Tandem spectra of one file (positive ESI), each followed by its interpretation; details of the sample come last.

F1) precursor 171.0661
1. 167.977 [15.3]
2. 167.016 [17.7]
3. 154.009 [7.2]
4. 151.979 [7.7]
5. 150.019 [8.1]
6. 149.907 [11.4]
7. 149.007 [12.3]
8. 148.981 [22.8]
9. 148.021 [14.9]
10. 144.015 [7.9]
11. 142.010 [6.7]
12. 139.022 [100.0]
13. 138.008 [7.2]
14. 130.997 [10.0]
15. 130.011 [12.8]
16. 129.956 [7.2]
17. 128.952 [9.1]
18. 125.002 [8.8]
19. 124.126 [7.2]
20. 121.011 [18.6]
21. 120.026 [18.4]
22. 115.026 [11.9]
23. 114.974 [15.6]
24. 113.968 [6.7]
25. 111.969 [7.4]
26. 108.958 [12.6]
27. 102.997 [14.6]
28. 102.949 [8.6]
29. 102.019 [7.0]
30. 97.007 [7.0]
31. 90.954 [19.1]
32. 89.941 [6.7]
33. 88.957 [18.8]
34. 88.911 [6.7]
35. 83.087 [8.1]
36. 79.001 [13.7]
No annotation. Eluted at 9.4 min.

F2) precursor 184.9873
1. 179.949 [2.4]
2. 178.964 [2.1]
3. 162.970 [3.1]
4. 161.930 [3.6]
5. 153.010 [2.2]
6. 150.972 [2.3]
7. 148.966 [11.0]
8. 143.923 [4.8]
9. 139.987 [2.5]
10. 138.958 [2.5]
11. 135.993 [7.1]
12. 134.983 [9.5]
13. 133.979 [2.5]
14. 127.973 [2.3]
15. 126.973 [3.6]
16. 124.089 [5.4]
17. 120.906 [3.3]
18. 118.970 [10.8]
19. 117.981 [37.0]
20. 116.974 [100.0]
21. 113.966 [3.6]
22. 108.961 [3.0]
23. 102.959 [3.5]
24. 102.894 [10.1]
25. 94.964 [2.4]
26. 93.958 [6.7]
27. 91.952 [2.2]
Reads as inorganic or metal-containing ion. A better scan would help confirm this. Eluted at 8.9 min.

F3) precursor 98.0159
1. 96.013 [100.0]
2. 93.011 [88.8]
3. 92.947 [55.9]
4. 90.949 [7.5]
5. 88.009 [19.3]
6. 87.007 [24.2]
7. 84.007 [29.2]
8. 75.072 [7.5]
Unassigned. Eluted at 8.9 min.

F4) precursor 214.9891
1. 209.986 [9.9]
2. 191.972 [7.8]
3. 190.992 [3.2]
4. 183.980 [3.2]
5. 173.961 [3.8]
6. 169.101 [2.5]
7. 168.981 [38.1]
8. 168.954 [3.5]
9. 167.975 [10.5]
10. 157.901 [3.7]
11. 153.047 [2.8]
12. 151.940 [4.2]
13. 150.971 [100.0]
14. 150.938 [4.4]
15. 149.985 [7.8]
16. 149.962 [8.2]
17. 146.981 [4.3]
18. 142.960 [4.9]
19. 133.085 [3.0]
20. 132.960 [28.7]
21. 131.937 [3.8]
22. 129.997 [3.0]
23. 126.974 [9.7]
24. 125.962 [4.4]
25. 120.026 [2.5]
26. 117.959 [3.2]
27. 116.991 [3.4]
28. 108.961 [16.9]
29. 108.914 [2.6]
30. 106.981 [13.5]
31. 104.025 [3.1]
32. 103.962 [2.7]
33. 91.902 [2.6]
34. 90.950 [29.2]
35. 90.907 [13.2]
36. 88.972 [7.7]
Reads as inorganic or metal-containing ion. Eluted at 9.1 min.

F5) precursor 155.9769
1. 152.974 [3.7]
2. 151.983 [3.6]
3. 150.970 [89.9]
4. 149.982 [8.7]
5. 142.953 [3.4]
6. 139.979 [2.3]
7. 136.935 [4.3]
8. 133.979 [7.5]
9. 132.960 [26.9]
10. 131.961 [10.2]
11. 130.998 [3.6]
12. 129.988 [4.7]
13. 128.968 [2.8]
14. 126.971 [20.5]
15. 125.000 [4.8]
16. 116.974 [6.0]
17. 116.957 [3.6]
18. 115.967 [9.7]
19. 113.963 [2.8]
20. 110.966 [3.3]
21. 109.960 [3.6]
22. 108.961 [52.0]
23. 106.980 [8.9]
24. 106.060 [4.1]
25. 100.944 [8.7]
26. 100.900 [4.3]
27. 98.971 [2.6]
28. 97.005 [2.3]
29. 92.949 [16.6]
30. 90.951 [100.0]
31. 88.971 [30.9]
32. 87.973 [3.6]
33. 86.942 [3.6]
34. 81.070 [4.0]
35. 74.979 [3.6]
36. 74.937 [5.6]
Reads as inorganic or metal-containing ion. Eluted at 9.1 min.

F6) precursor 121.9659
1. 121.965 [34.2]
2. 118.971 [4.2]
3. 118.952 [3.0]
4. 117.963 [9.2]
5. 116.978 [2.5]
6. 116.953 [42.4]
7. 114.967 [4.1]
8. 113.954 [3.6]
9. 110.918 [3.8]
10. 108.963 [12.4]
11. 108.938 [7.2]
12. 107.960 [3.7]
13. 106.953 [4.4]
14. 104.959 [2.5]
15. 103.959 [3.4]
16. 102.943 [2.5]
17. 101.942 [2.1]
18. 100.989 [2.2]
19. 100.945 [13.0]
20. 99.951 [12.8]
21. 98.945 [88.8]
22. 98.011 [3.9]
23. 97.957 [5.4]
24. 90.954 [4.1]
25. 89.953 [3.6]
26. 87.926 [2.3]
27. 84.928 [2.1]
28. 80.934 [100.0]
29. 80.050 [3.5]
Reads as inorganic or metal-containing ion. A better scan would help confirm this. Eluted at 8.9 min.

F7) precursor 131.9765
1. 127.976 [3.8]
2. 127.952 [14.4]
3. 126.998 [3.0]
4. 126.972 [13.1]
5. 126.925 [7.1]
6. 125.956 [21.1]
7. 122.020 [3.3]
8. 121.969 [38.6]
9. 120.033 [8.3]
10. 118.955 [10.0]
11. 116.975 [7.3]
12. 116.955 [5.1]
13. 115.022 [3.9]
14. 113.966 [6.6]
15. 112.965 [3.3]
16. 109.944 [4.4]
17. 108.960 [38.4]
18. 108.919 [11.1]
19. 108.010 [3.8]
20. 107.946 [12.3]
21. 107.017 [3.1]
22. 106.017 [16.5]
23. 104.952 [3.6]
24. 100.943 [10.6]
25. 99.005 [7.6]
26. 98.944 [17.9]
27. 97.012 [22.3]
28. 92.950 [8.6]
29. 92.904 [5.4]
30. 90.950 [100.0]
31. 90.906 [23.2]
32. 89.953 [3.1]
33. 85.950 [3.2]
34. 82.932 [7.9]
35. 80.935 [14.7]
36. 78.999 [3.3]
Reads as inorganic or metal-containing ion. Eluted at 9.0 min.

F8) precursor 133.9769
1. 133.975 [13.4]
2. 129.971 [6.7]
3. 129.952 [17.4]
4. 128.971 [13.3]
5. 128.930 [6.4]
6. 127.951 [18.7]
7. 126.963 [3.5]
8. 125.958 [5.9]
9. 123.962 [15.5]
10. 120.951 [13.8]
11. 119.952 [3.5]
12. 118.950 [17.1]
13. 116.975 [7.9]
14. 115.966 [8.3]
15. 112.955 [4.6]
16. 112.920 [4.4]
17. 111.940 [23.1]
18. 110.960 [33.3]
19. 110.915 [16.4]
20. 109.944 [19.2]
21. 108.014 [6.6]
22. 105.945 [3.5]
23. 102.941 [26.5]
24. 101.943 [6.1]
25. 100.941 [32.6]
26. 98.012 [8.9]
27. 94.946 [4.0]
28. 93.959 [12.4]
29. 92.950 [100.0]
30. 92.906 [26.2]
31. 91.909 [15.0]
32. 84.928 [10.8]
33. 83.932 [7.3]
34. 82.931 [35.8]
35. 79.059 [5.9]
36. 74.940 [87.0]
Reads as inorganic or metal-containing ion. A better scan would help confirm this. Eluted at 8.9 min.

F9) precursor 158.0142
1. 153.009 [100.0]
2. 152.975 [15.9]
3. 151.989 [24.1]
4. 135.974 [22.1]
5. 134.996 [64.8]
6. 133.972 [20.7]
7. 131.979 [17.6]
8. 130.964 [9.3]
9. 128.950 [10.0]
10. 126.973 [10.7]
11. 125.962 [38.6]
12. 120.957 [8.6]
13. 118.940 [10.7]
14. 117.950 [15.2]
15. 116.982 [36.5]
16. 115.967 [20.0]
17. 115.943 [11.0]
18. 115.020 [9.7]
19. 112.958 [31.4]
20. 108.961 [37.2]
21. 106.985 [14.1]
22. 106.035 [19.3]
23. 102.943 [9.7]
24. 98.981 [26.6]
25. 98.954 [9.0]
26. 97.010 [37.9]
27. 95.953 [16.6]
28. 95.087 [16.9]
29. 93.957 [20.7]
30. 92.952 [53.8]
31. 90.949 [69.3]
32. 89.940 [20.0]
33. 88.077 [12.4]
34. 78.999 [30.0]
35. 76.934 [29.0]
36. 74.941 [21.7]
Mass differences fit CH5N to 126.973, C3H6 to 115.967. Eluted at 9.2 min.

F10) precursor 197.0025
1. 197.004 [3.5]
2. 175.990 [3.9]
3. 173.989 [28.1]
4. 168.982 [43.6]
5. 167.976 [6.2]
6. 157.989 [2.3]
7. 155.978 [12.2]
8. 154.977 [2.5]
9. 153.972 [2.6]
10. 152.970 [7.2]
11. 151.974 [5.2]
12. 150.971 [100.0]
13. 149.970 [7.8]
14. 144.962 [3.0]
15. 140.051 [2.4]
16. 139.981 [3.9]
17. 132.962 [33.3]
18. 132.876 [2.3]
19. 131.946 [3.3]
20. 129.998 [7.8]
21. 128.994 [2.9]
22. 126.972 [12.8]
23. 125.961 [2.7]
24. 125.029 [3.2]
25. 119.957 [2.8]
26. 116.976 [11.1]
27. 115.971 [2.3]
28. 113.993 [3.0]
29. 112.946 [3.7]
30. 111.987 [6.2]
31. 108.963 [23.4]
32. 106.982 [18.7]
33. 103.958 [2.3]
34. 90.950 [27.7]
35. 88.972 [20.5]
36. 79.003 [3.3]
Reads as inorganic or metal-containing ion. Eluted at 9.1 min.

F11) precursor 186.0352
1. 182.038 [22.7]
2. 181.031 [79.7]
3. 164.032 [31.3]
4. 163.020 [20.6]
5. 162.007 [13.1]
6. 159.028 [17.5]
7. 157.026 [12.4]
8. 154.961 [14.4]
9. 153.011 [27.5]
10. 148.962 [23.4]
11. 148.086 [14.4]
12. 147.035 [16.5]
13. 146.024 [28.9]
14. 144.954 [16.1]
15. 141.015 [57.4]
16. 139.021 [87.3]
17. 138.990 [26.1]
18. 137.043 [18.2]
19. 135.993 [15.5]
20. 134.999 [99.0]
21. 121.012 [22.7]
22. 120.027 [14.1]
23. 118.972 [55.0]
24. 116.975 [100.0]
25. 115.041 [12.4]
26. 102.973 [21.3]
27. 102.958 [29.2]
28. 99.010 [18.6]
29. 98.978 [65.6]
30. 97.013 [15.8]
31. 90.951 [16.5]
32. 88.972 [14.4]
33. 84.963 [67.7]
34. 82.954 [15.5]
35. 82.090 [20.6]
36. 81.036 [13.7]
Mass differences fit CH3NO to 141.015. Eluted at 9.2 min.

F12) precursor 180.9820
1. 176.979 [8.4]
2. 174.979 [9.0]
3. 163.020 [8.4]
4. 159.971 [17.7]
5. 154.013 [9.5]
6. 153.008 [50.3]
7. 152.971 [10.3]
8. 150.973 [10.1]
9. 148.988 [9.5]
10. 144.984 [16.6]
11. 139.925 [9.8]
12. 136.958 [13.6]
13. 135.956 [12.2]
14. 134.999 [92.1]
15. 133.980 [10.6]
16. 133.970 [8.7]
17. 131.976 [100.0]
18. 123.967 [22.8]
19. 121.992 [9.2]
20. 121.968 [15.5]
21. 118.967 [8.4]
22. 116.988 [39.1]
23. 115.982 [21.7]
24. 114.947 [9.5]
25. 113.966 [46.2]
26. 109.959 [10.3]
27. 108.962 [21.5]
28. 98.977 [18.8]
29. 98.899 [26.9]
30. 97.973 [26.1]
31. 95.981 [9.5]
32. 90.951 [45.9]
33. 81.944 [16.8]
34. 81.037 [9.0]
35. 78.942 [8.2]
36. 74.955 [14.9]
Unknown. Eluted at 9.0 min.

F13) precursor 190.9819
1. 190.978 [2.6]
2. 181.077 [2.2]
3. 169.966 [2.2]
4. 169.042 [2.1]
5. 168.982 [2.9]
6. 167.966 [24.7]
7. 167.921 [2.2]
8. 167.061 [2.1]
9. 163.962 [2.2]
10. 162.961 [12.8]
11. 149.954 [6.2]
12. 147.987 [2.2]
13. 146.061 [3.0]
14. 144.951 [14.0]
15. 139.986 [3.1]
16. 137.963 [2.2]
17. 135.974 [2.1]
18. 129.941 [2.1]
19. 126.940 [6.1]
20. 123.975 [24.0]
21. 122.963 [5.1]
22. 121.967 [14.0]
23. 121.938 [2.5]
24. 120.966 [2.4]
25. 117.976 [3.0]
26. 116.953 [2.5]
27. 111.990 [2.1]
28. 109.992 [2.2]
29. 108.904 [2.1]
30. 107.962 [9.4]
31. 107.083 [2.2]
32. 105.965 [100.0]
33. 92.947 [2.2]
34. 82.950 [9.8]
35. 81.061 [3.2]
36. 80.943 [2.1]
Reads as inorganic or metal-containing ion. Eluted at 8.9 min.

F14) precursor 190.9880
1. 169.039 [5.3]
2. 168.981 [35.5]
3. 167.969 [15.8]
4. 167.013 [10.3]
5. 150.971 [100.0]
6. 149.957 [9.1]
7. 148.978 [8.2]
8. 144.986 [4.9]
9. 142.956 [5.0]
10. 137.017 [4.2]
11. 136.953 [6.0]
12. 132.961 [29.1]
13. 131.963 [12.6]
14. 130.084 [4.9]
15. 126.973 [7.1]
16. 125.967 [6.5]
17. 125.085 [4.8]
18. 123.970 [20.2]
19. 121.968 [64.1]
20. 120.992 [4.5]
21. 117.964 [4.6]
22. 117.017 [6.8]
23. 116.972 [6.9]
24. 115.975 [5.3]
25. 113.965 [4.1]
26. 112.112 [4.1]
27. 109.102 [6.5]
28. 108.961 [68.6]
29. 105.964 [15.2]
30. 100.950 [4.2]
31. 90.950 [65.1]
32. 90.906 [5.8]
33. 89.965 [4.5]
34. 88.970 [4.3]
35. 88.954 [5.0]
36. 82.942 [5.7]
Reads as inorganic or metal-containing ion. Eluted at 9.5 min.

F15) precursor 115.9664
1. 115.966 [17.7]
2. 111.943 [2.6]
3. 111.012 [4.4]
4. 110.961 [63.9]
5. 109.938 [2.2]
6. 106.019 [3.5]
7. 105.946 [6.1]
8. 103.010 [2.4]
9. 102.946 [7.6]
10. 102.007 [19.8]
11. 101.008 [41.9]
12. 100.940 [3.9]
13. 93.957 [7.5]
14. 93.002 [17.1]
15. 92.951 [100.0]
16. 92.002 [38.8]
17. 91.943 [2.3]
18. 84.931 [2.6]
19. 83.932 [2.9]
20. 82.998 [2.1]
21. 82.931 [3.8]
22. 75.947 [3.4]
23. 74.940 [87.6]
Reads as inorganic or metal-containing ion. Eluted at 8.9 min.

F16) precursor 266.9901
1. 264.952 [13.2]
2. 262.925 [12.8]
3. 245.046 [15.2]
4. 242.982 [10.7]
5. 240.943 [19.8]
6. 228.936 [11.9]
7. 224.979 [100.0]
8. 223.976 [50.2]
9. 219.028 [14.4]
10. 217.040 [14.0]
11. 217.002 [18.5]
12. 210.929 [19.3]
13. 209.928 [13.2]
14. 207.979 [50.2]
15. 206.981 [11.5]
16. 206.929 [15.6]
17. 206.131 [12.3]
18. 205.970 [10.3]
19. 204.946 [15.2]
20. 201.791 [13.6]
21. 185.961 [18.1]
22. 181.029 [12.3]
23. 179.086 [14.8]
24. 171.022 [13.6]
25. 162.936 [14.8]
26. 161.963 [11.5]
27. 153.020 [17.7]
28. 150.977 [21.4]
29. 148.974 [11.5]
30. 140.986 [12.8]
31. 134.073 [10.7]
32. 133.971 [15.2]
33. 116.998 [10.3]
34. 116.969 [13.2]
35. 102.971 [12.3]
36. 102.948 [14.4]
Mass differences fit C2H2O to 224.979, C4H8 to 210.929. Eluted at 9.2 min.

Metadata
Organisms in the study include: Mus musculus, Leishmania major
MS platform: maXis
Project: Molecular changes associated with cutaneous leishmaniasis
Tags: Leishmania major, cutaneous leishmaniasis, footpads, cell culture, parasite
